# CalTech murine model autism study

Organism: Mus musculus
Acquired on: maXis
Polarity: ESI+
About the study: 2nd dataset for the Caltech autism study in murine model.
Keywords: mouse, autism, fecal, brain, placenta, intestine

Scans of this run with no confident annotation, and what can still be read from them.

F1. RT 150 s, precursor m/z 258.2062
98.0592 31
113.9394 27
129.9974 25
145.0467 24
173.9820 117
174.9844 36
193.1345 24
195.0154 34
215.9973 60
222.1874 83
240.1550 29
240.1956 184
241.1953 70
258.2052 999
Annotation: Best ion formula, uncertain: C14H28NO3+.

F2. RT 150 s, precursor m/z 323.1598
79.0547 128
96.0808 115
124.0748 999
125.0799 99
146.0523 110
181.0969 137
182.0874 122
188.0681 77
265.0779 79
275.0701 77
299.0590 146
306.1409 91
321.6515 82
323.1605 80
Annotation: Best ion formula, uncertain: C16H23N2O5+. Confidence 0.63.
Fragment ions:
  323.1605 = precursor
  181.0969 = C9H13N2O2+
  124.0748 = C7H10NO+
  96.0808 = C6H10N+
  79.0547 = C6H7+

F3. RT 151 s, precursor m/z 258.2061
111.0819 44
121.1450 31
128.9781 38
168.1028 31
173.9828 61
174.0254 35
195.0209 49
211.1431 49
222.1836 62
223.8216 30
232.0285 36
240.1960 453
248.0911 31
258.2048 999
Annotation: Ion C14H28NO3+, likely [M+H]+ of C14H27NO3; structure open. Confidence 0.80.
Fragment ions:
  258.2048 = precursor
  240.1960 = C14H26NO2+ (loss of H2O)

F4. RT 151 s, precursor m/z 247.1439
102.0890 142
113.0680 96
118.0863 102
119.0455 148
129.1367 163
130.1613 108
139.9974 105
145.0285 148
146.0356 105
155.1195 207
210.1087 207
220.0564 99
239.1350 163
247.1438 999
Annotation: Unknown.

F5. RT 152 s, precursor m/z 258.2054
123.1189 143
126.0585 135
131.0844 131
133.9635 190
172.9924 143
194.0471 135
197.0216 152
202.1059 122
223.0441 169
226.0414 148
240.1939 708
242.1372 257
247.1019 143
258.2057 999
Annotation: Ion formula C14H28NO3+; adduct and structure open. A better scan would help confirm this. Some main peaks are unassigned, so the spectrum may be mixed.

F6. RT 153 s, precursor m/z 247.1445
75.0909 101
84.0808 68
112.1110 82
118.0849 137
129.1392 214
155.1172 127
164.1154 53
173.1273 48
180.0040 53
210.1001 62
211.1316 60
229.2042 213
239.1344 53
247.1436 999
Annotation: Fragments with one fitting formula: 84.0808 C5H10N+, 75.0909 C3H11N2+.

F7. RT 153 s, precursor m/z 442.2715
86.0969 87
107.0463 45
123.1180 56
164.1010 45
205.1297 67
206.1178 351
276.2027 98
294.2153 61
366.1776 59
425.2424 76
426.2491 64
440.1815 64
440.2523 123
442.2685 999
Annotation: Best ion formula, uncertain: C25H36N3O4+. A better scan would help confirm this.

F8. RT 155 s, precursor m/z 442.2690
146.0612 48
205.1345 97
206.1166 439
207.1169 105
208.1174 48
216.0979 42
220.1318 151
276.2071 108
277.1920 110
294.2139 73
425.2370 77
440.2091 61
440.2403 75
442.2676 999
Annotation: Best ion formula, uncertain: C25H36N3O4+. Confidence 0.84.
Fragment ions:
  442.2676 = precursor
  276.2071 = C16H26N3O+
  220.1318 = C13H18NO2+
  216.0979 = C8H14N3O4+
  207.1169 = C16H15+
  206.1166 = C12H16NO2+

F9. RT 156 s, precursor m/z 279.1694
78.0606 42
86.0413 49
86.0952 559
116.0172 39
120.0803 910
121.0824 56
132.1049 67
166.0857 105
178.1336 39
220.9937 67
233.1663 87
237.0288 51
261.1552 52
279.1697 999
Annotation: [M+H]+ of C15H22N2O3; a weak lead is H-Ile-Phe, CCC(C)C(N)C(=O)NC(Cc1ccccc1)C(=O)O or something close to it. Class: Carboxylic acids and derivatives. A better scan would help confirm this. Confidence 0.54.
Fragment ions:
  279.1697 = precursor
  166.0857 = C9H12NO2+
  120.0803 = C8H10N+
  86.0952 = C5H12N+
Ranked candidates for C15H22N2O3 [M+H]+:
  0.12 H-Leu-Phe-OH, CC(C)CC(N)C(=O)NC(Cc1ccccc1)C(=O)O
  0.03 H-Ile-Phe, CCC(C)C(N)C(=O)NC(Cc1ccccc1)C(=O)O
  0.85 not listed

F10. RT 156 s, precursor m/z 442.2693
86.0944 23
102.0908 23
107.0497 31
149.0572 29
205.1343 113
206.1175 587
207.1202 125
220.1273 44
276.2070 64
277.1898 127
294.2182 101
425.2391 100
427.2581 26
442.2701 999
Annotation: Ion C25H36N3O4+, likely [M+H]+ of C25H35N3O4; structure open. Confidence 0.85.
Fragment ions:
  442.2701 = precursor
  294.2182 = C18H30O3+•
  277.1898 = C16H25N2O2+
  276.2070 = C16H26N3O+
  206.1175 = C12H16NO2+
  107.0497 = C7H7O+
Ranked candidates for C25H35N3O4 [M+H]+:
  0.11 NCCCCN(CCCNC(=O)CCc1ccc(O)cc1)C(=O)CCc1ccc(O)cc1 (in silico)
  0.05 O=C(CCc1ccc(O)cc1)NCCCCNCCCNC(=O)CCc1ccc(O)cc1 (in silico)
  0.84 not listed

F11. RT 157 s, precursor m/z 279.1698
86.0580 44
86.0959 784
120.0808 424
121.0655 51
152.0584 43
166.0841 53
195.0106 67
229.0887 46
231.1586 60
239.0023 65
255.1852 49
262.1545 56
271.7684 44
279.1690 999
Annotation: [M+H]+ of C15H22N2O3; a weak lead is H-Ile-Phe, CCC(C)C(N)C(=O)NC(Cc1ccccc1)C(=O)O or something close to it. Confidence 0.58.
Fragment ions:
  279.1690 = precursor
  120.0808 = C8H10N+
  86.0959 = C5H12N+
Ranked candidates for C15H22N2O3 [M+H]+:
  0.14 H-Leu-Phe-OH, CC(C)CC(N)C(=O)NC(Cc1ccccc1)C(=O)O
  0.03 H-Ile-Phe, CCC(C)C(N)C(=O)NC(Cc1ccccc1)C(=O)O
  0.83 not listed

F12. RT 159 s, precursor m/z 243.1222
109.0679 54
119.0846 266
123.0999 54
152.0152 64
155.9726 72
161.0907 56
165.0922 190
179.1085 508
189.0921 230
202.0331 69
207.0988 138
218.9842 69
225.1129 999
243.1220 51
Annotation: Ion formula C12H19O5+; adduct and structure open. Another ion of the same compound would help confirm this.

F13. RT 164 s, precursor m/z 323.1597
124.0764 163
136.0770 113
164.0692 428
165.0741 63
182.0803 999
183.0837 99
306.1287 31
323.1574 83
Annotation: Best ion formula, uncertain: C16H23N2O5+. The call may need more than this one scan. Confidence 0.60.
Fragment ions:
  323.1574 = precursor
  182.0803 = C9H12NO3+
  124.0764 = C7H10NO+

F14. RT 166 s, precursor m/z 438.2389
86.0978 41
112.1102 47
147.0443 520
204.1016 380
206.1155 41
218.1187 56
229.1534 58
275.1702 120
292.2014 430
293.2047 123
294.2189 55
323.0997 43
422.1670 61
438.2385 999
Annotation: Likely Dicoumaroyl Spermidine, O=C(C=Cc1ccc(O)cc1)NCCCCNCCCNC(=O)C=Cc1ccc(O)cc1 (C25H31N3O4, [M+H]+). Confidence 0.74.
Fragment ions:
  438.2385 = precursor
  292.2014 = C16H26N3O2+
  229.1534 = C11H21N2O3+
  204.1016 = C12H14NO2+ from *CCCNC(=O)C=Cc1ccc(O)cc1
  147.0443 = C9H7O2+ coumaroyl acylium
Ranked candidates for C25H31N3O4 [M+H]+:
  0.74 Dicoumaroyl Spermidine, O=C(C=Cc1ccc(O)cc1)NCCCCNCCCNC(=O)C=Cc1ccc(O)cc1
  0.07 O=C1CC(c2ccc(O)cc2)NCCCN(C(=O)C=Cc2ccc(O)cc2)CCCCN1
  0.19 not listed

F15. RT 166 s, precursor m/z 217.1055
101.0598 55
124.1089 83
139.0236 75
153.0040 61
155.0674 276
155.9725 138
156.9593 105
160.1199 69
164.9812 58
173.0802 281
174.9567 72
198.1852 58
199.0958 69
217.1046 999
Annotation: Ion formula C9H14N4NaO+; adduct and structure open. A better scan would help confirm this.

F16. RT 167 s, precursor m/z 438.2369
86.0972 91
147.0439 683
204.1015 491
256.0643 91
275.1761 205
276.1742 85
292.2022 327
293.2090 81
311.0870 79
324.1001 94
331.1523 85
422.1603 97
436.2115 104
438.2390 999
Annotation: Likely Dicoumaroyl Spermidine, O=C(C=Cc1ccc(O)cc1)NCCCCNCCCNC(=O)C=Cc1ccc(O)cc1 (C25H31N3O4, [M+H]+). Confidence 0.79.
Fragment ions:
  438.2390 = precursor
  331.1523 = C17H21N3O4+•
  293.2090 = C16H27N3O2+•
  292.2022 = C16H26N3O2+
  276.1742 = C20H22N+
  204.1015 = C12H14NO2+ from *CCCNC(=O)C=Cc1ccc(O)cc1
  147.0439 = C9H7O2+ coumaroyl acylium
  86.0972 = C5H12N+
Ranked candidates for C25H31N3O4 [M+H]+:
  0.79 Dicoumaroyl Spermidine, O=C(C=Cc1ccc(O)cc1)NCCCCNCCCNC(=O)C=Cc1ccc(O)cc1
  0.21 not listed

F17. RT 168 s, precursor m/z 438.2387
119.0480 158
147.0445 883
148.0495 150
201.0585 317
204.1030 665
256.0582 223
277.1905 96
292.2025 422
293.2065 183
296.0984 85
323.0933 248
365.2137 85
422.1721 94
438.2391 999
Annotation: Ion formula C25H32N3O4+; adduct and structure open. A better scan would help confirm this.

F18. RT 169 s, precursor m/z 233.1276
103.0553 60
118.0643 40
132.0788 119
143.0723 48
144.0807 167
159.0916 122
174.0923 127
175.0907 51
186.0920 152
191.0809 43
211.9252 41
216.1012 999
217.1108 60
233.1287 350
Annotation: Best ion formula, uncertain: C13H17N2O2+. A better scan would help confirm this. Confidence 0.79.
Fragment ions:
  233.1287 = precursor
  216.1012 = C13H14NO2+ (loss of NH3)
  191.0809 = C10H11N2O2+ (loss of C3H6)
  159.0916 = C10H11N2+ (loss of C3H6O2)
  144.0807 = C10H10N+ (loss of C3H7NO2)
  118.0643 = C8H8N+

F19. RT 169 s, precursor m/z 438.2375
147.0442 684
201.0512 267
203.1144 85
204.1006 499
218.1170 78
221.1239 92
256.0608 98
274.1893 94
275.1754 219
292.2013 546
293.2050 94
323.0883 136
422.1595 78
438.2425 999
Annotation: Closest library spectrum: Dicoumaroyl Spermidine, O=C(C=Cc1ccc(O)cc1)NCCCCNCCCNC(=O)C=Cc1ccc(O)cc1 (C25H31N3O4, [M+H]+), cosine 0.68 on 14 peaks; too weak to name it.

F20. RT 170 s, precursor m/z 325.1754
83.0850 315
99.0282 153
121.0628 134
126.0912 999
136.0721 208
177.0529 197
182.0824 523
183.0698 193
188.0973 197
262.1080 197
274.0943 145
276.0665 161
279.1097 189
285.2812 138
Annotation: Best ion formula, uncertain: C16H25N2O5+. A better scan would help confirm this.

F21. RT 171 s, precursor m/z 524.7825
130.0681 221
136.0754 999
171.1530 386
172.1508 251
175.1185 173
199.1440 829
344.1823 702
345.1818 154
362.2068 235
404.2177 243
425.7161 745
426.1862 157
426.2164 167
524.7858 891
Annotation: Fragments with one fitting formula: 136.0754 C8H10NO+.

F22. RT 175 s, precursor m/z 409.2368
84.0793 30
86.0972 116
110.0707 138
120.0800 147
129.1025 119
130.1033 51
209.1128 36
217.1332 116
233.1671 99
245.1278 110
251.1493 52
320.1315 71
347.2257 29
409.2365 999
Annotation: Fragments with one fitting formula: 129.1025 C6H13N2O+, 120.0800 C8H10N+, 110.0707 C5H8N3+.

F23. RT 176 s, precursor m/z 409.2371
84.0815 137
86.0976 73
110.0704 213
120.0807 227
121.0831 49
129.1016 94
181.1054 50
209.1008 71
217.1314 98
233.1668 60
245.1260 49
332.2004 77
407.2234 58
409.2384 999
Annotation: Fragments with one fitting formula: 120.0807 C8H10N+, 110.0704 C5H8N3+.

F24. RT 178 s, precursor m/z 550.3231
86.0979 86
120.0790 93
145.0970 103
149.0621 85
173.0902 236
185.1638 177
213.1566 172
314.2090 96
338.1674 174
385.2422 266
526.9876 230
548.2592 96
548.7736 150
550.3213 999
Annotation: Best ion formula, uncertain: C27H44N5O7+. Confidence 0.60.
Fragment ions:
  550.3213 = precursor
  385.2422 = C18H33N4O5+
  338.1674 = C11H24N5O7+
  185.1638 = C10H21N2O+
  145.0970 = C6H13N2O2+
Ranked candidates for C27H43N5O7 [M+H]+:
  0.05 CCC(C)C(NC(=O)C(N)C(C)C)C(=O)NC(C)C(=O)NC(C(=O)NC(Cc1ccccc1)C(=O)O)C(C)O (in silico)
  0.04 CCC(C)C(N)C(=O)NC(C(=O)NC(C)C(=O)NC(C(=O)NC(Cc1ccccc1)C(=O)O)C(C)O)C(C)C (in silico)
  0.03 CC(C)CC(NC(=O)C(N)C(C)C)C(=O)NC(C)C(=O)NC(C(=O)NC(Cc1ccccc1)C(=O)O)C(C)O (in silico)
  0.88 not listed

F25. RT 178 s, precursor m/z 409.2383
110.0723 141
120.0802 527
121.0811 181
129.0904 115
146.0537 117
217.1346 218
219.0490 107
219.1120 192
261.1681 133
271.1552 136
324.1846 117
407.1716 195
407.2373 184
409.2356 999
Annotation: Fragments with one fitting formula: 129.0904 C7H13O2+, 120.0802 C8H10N+.

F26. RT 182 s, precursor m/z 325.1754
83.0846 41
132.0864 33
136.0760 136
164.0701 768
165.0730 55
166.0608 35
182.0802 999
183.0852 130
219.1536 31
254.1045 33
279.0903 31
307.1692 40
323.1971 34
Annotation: Best ion formula, uncertain: C16H25N2O5+. A better scan would help confirm this. Confidence 0.72.
Fragment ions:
  182.0802 = C9H12NO3+
  164.0701 = C9H10NO2+
  136.0760 = C8H10NO+
  83.0846 = C6H11+

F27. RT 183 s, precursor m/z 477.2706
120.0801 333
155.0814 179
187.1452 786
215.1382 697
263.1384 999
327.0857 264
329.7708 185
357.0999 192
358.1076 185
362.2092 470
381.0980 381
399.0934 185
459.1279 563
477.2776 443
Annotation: Best ion formula, uncertain: C24H37N4O6+.

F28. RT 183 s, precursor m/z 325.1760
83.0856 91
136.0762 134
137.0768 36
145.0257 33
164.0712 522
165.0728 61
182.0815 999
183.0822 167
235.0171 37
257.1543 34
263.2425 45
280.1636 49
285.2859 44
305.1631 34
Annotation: Best ion formula, uncertain: C16H25N2O5+. A better scan would help confirm this. Confidence 0.70.
Fragment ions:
  182.0815 = C9H12NO3+
  136.0762 = C8H10NO+
  83.0856 = C6H11+

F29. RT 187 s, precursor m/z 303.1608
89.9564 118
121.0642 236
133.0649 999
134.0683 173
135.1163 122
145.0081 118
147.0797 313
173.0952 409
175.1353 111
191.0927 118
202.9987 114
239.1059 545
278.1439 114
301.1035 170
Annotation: Fragments with one fitting formula: 135.1163 C10H15+.
